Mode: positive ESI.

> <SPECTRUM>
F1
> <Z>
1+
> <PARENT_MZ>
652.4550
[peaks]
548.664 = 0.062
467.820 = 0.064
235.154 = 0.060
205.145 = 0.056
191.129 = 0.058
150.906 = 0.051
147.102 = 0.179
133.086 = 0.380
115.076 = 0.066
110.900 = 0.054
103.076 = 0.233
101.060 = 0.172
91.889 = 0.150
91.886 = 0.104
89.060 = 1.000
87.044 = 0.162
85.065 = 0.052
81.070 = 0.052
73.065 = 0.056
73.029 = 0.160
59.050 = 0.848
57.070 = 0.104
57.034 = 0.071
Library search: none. Tentative formulas, best first: C33H67NO9P+, score 0.78. Top candidate: [M+H]+ of C33H66NO9P. Under C33H67NO9P+: assigned ions: 235.154 C11H23O5+, 205.145 C10H21O4+, 191.129 C9H19O4+, 147.102 C7H15O3+, 115.076 C6H11O2+, 103.076 C5H11O2+, 101.060 C5H9O2+, 87.044 C4H7O2+, 85.065 C5H9O+, 81.070 C6H9+, 73.065 C4H9O+, 73.029 C3H5O2+, 59.050 C3H7O+, 57.070 C4H9+, 57.034 C3H5O+. tR 6.9 min.

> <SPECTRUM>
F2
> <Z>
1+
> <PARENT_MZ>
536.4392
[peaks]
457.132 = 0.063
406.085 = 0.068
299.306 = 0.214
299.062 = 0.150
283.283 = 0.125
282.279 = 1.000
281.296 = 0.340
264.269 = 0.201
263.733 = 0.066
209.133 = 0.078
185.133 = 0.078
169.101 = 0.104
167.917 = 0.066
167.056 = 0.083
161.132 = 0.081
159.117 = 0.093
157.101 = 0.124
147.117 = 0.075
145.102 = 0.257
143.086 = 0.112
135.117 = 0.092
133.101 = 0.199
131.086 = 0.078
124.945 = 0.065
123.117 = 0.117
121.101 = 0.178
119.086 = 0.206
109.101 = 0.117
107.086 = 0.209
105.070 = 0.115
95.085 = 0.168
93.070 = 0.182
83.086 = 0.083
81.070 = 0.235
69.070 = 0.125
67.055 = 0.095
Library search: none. No confident formula. Fragments with one fitting formula: 169.101 C13H13+, 167.056 C6H7N4O2+, 161.132 C12H17+, 159.117 C12H15+, 157.101 C12H13+, 147.117 C11H15+, 145.102 C11H13+, 143.086 C11H11+, 135.117 C10H15+, 133.101 C10H13+, 123.117 C9H15+, 121.101 C9H13+, 119.086 C9H11+, 109.101 C8H13+, 107.086 C8H11+, 105.070 C8H9+, 95.085 C7H11+, 93.070 C7H9+, 83.086 C6H11+, 81.070 C6H9+, 69.070 C5H9+, 67.055 C5H7+. tR 8.1 min.

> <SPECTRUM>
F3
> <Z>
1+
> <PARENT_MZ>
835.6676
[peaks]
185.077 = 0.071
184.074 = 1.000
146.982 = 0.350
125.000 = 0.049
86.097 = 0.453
Tentative composition C47H93N2NaO6P+. Estimated probability 0.60. tR 8.3 min.
Fragment ions: 86.097 C5H12N+ | 146.982 C2H5NaO4P+

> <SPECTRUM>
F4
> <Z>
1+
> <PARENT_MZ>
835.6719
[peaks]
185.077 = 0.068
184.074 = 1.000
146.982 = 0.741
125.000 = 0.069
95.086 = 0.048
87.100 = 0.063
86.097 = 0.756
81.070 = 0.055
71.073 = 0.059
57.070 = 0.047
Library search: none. No confident formula. Fragments with one fitting formula: 86.097 C5H12N+, 81.070 C6H9+. tR 7.3 min.

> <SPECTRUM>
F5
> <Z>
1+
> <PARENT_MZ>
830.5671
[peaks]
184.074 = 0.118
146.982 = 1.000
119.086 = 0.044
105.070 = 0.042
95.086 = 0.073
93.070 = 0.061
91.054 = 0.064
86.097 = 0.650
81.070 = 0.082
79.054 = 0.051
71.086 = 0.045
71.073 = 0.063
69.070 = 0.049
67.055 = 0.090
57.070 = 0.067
Likely the lipid PC 38:5 (C46H82NO8P, [M+Na]+). Estimated probability 0.82. tR 7.3 min.
Fragment ions: 57.070 C4H9+ | 67.055 C5H7+ | 69.070 C5H9+ | 71.086 C5H11+ | 79.054 C6H7+ | 81.070 C6H9+ | 86.097 C5H12N+ | 91.054 C7H7+ | 93.070 C7H9+ | 95.086 C7H11+ | 105.070 C8H9+ | 119.086 C9H11+ | 146.982 C2H5NaO4P+

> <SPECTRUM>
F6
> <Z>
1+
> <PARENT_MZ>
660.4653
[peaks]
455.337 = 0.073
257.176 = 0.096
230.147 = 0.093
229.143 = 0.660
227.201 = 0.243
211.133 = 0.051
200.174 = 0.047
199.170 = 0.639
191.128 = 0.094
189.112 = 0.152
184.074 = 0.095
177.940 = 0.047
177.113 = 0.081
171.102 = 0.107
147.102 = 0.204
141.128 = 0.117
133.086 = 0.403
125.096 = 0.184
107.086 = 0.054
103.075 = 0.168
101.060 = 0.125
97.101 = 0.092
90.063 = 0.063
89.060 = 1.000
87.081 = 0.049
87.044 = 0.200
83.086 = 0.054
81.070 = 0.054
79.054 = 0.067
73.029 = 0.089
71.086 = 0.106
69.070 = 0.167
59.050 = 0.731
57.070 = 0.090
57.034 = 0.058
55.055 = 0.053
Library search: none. No confident formula. Fragments with one fitting formula: 171.102 C9H15O3+, 147.102 C7H15O3+, 141.128 C9H17O+, 133.086 C6H13O3+, 125.096 C8H13O+, 107.086 C8H11+, 103.075 C5H11O2+, 101.060 C5H9O2+, 97.101 C7H13+, 89.060 C4H9O2+, 87.044 C4H7O2+, 83.086 C6H11+, 81.070 C6H9+, 79.054 C6H7+, 73.029 C3H5O2+, 71.086 C5H11+, 69.070 C5H9+, 59.050 C3H7O+, 57.070 C4H9+, 57.034 C3H5O+, 55.055 C4H7+. Often a marker: 133.086 (polyethylene glycol unit), 89.060 (polyethylene glycol unit); isomers are possible. tR 7.0 min.

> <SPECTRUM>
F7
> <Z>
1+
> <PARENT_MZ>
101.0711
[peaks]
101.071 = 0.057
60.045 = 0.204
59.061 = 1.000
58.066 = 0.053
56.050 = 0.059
Likely formula C4H8N2O ([M+H]+, ion C4H9N2O+). Estimated probability 0.80. tR 8.2 min.
Fragment ions: 56.050 C3H6N+ loss of CH3NO | 58.066 C3H8N+ loss of HNCO | 59.061 C2H7N2+ loss of C2H2O | 60.045 C2H6NO+ loss of C2H3N | 101.071 C4H9N2O+ precursor

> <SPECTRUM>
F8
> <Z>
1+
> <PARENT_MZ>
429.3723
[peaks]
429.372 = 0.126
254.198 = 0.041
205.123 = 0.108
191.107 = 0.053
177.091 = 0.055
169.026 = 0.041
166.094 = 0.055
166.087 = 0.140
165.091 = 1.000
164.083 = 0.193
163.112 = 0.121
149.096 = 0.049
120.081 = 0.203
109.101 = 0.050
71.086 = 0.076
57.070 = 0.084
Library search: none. Tentative formulas, best first: C29H49O2+, score 0.53. Under C29H49O2+: main product ions: 205.123 C13H17O2+, 191.107 C12H15O2+, 177.091 C11H13O2+, 165.091 C10H13O2+, 163.112 C11H15O+, 149.096 C10H13O+, 109.101 C8H13+, 71.086 C5H11+, 57.070 C4H9+. tR 6.9 min.

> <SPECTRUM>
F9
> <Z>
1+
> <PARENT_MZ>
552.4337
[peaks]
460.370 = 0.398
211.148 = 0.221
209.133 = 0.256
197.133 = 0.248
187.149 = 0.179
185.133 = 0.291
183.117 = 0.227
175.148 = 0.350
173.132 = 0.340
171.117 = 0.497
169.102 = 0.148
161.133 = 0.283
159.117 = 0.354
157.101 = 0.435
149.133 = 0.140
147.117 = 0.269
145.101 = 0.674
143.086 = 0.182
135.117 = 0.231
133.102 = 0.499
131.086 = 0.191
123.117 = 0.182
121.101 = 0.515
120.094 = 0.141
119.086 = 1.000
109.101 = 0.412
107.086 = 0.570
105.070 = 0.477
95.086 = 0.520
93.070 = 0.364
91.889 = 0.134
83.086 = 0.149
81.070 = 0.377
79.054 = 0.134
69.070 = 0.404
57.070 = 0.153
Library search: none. No confident formula. Fragments with one fitting formula: 173.132 C13H17+, 171.117 C13H15+, 169.102 C13H13+, 161.133 C12H17+, 159.117 C12H15+, 157.101 C12H13+, 149.133 C11H17+, 147.117 C11H15+, 145.101 C11H13+, 143.086 C11H11+, 135.117 C10H15+, 133.102 C10H13+, 131.086 C10H11+, 123.117 C9H15+, 121.101 C9H13+, 119.086 C9H11+, 109.101 C8H13+, 107.086 C8H11+, 105.070 C8H9+, 95.086 C7H11+, 93.070 C7H9+, 83.086 C6H11+, 81.070 C6H9+, 79.054 C6H7+, 69.070 C5H9+, 57.070 C4H9+. tR 7.7 min.

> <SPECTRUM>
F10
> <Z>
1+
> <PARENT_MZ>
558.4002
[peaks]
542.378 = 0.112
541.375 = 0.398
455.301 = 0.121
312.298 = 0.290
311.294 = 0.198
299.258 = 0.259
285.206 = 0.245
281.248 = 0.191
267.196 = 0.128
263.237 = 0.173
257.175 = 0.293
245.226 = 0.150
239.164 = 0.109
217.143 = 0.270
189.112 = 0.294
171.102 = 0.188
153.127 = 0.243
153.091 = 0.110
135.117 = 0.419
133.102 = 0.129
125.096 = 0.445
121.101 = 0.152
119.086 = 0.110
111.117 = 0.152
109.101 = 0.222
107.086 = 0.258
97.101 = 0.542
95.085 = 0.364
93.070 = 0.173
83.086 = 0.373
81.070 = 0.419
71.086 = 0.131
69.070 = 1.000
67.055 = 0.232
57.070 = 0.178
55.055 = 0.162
Likely formula C30H52O8 ([M+NH4]+, ion C30H56NO8+). This scan alone may not settle the call. Estimated probability 0.88. tR 7.0 min.
Fragment ions: 55.055 C4H7+ | 57.070 C4H9+ | 67.055 C5H7+ | 69.070 C5H9+ | 71.086 C5H11+ | 81.070 C6H9+ | 83.086 C6H11+ | 93.070 C7H9+ | 95.085 C7H11+ | 97.101 C7H13+ | 107.086 C8H11+ | 109.101 C8H13+ | 111.117 C8H15+ | 119.086 C9H11+ | 121.101 C9H13+ | 125.096 C8H13O+ | 133.102 C10H13+ | 135.117 C10H15+ | 153.091 C9H13O2+ | 153.127 C10H17O+ | 171.102 C9H15O3+ | 189.112 C9H17O4+ | 217.143 C11H21O4+ | 239.164 C14H23O3+ | 245.226 C18H29+ | 257.175 C14H25O4+ | 263.237 C18H31O+ | 267.196 C16H27O3+ | 281.248 C18H33O2+ | 285.206 C16H29O4+ | 299.258 C18H35O3+ | 311.294 C20H39O2+ | 455.301 C25H43O7+ loss of C5H13NO | 541.375 C30H53O8+ loss of NH3

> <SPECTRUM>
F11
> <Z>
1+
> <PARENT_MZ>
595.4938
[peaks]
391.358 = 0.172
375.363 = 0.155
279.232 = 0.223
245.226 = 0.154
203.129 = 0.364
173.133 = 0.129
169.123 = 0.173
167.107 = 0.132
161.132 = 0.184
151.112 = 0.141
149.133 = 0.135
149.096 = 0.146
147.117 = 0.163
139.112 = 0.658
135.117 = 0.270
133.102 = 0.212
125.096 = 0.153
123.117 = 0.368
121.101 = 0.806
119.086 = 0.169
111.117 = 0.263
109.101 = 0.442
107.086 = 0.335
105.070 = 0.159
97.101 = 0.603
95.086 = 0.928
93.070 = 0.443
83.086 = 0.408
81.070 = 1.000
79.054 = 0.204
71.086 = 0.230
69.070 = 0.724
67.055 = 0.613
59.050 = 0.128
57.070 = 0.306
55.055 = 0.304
Likely formula C36H66O6 ([M+H]+, ion C36H67O6+). Estimated probability 0.85. tR 7.2 min.
Fragment ions: 55.055 C4H7+ | 57.070 C4H9+ | 59.050 C3H7O+ | 67.055 C5H7+ | 69.070 C5H9+ | 71.086 C5H11+ | 79.054 C6H7+ | 81.070 C6H9+ | 83.086 C6H11+ | 93.070 C7H9+ | 95.086 C7H11+ | 97.101 C7H13+ | 105.070 C8H9+ | 107.086 C8H11+ | 109.101 C8H13+ | 111.117 C8H15+ | 119.086 C9H11+ | 121.101 C9H13+ | 123.117 C9H15+ | 125.096 C8H13O+ | 133.102 C10H13+ | 135.117 C10H15+ | 139.112 C9H15O+ | 147.117 C11H15+ | 149.096 C10H13O+ | 149.133 C11H17+ | 151.112 C10H15O+ | 161.132 C12H17+ | 167.107 C10H15O2+ | 169.123 C10H17O2+ | 173.133 C13H17+ | 203.129 C10H19O4+ | 245.226 C18H29+ | 279.232 C18H31O2+ | 375.363 C26H47O+ | 391.358 C26H47O2+

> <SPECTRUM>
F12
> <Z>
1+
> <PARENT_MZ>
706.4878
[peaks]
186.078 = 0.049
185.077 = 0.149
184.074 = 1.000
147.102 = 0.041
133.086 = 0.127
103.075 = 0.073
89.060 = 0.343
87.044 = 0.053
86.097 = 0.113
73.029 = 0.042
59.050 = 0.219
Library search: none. No confident formula. Fragments with one fitting formula: 133.086 C6H13O3+, 103.075 C5H11O2+, 89.060 C4H9O2+, 87.044 C4H7O2+, 86.097 C5H12N+, 59.050 C3H7O+. Often a marker: 89.060 (polyethylene glycol unit); isomers are possible. tR 7.1 min.

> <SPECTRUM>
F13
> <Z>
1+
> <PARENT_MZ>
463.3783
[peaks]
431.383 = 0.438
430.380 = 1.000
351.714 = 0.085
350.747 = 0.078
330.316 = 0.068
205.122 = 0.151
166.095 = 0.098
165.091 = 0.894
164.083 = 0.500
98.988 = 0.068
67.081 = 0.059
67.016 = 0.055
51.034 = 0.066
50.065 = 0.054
Tentative composition C29H51O4+. This ion alone may not settle the call. Estimated probability 0.90. tR 8.0 min.
Fragment ions: 164.083 C10H12O2+• | 165.091 C10H13O2+ | 205.122 C13H17O2+

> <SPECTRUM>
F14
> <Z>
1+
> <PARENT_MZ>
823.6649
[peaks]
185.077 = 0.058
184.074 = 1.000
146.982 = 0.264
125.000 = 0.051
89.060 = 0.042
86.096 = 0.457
Tentative composition C46H93N2NaO6P+. Estimated probability 0.58. tR 6.9 min.
Fragment ions: 86.096 C5H12N+ | 146.982 C2H5NaO4P+

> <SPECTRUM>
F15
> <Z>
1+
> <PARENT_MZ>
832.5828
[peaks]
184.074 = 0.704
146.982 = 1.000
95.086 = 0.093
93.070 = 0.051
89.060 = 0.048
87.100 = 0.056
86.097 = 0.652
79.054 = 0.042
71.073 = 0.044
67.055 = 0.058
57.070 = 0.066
Likely formula C46H84NO8P ([M+Na]+, ion C46H84NNaO8P+). Class: Glycerophospholipids. Estimated probability 0.81. tR 7.5 min.
Fragment ions: 57.070 C4H9+ | 67.055 C5H7+ | 79.054 C6H7+ | 86.097 C5H12N+ | 93.070 C7H9+ | 95.086 C7H11+ | 146.982 C2H5NaO4P+

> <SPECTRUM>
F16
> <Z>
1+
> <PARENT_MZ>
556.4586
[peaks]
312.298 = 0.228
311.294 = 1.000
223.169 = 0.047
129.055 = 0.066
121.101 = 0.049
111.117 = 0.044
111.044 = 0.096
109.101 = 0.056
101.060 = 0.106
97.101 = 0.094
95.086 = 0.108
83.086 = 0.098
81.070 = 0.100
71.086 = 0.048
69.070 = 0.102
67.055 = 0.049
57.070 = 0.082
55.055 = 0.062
Tentative composition C32H62NO6+. Estimated probability 0.70. tR 6.9 min.
Fragment ions: 55.055 C4H7+ | 57.070 C4H9+ | 67.055 C5H7+ | 69.070 C5H9+ | 71.086 C5H11+ | 81.070 C6H9+ | 83.086 C6H11+ | 95.086 C7H11+ | 97.101 C7H13+ | 101.060 C5H9O2+ | 109.101 C8H13+ | 111.044 C6H7O2+ | 111.117 C8H15+ | 121.101 C9H13+ | 129.055 C6H9O3+ | 223.169 C14H23O2+ | 311.294 C20H39O2+

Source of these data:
Species: Homo sapiens
MS platform: Q Exactive
Study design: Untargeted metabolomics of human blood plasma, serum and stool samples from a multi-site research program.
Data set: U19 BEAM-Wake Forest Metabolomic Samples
